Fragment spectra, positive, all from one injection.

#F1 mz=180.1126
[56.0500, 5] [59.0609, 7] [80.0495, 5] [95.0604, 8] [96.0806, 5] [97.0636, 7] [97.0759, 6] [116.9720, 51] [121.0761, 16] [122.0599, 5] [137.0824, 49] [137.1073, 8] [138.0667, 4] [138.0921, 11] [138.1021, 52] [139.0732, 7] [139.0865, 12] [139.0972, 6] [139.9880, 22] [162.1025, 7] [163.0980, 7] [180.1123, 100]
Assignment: Losses from the precursor: H2O to 162.1025, C2H2O to 138.1021, HNCO to 137.1073. Peaks explained: 139.0865 C7H11N2O+, 138.1021 C7H12N3+, 138.0921 C8H12NO+, 121.0761 C7H9N2+. Ion formula probably C9H14N3O+. RT 703 s.

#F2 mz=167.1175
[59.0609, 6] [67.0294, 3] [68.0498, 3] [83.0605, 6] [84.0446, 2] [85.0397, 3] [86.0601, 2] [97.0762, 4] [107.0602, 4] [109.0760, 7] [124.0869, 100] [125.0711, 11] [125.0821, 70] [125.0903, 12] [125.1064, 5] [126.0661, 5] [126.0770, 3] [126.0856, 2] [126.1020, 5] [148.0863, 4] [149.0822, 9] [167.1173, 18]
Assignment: Losses from the precursor: C3H6 to 125.0711. Ion formula probably C9H15N2O+. This spectrum alone may not be enough to confirm it. RT 703 s.

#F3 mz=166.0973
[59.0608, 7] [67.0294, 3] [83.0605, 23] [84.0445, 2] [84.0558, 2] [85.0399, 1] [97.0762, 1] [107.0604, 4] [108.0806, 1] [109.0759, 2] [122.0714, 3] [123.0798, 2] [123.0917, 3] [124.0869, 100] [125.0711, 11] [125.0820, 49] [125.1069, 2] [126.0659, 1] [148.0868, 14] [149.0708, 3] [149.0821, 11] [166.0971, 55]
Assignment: Losses from the precursor: H2O to 148.0868, C2H2O to 124.0869. Fragment formulas: 148.0868 C8H10N3+, 125.0711 C6H9N2O+, 124.0869 C6H10N3+, 107.0604 C6H7N2+, 83.0605 C4H7N2+, 59.0608 C2H7N2+. Ion C8H12N3O+, likely [M+H]+ of C8H11N3O; structure open. RT 704 s.
Structure candidates for C8H11N3O [M+H]+, most likely first: 9% N-(2,5-dimethylpyrimidin-4-yl)acetamide, CC(=O)Nc1nc(C)ncc1C (in silico); 4% CC(=O)Nc1cnc(C)nc1C (in silico); 4% CC(=O)Nc1nc(C)cnc1C (in silico); 83% not listed

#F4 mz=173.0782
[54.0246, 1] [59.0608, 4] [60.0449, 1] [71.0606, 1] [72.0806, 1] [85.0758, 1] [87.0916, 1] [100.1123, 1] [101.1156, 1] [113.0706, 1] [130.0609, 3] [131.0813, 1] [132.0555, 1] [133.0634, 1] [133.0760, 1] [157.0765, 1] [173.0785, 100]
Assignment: By mass alone: 131.0813 C5H11N2O2+, 113.0706 C5H9N2O+, 71.0606 C3H7N2+. RT 704 s.

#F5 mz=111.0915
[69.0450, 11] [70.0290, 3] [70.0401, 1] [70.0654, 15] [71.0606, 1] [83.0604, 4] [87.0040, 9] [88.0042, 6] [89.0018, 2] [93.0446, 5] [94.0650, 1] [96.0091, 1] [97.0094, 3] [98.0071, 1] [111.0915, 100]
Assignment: Losses from the precursor: C2H4 to 83.0604, C3H6 to 69.0450. Composition C6H11N2+; not identified further. This scan alone may not settle the call. RT 705 s.

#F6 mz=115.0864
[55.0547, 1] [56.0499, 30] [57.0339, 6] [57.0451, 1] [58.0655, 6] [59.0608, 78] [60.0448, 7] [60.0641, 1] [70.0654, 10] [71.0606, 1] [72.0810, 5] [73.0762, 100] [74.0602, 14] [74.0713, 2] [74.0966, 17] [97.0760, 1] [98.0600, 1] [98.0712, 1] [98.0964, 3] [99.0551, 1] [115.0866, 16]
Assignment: Losses from the precursor: C2H2O to 73.0762. Fragment formulas: 74.0602 C3H8NO+, 73.0762 C3H9N2+, 70.0654 C4H8N+, 60.0448 C2H6NO+, 59.0608 C2H7N2+, 56.0499 C3H6N+. Ion C5H11N2O+, likely [M+H]+ of C5H10N2O; structure open. RT 706 s.
Structure candidates for C5H10N2O [M+H]+, most likely first: 6% N-(1-aminopropylidene)acetamide, CCC(N)=NC(C)=O; 5% N-ethanimidoyl-N-methylacetamide, CC(=N)N(C)C(C)=O; 89% not listed

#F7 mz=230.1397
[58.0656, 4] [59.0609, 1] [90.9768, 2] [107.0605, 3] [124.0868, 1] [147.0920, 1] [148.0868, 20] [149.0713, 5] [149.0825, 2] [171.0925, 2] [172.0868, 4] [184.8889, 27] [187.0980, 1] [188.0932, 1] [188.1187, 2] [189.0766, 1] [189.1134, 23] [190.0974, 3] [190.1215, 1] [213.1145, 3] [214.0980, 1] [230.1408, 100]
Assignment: Losses from the precursor: NH3 to 213.1145. Fragment formulas: 189.1134 C10H13N4+, 172.0868 C10H10N3+, 148.0868 C8H10N3+. Composition C12H16N5+; not identified further. RT 706 s.

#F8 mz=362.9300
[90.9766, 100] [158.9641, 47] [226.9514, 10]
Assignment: Likely salt cluster ion: C2H9O10SNa6+. RT 707 s.

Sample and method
Sample origin: Homo sapiens
Instrument: Q Exactive
Preparation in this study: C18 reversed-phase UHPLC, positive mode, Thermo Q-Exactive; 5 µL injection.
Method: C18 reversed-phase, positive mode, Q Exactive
Time: 10:00
Dataset: SEED - - part 1 Jan 2018
Repository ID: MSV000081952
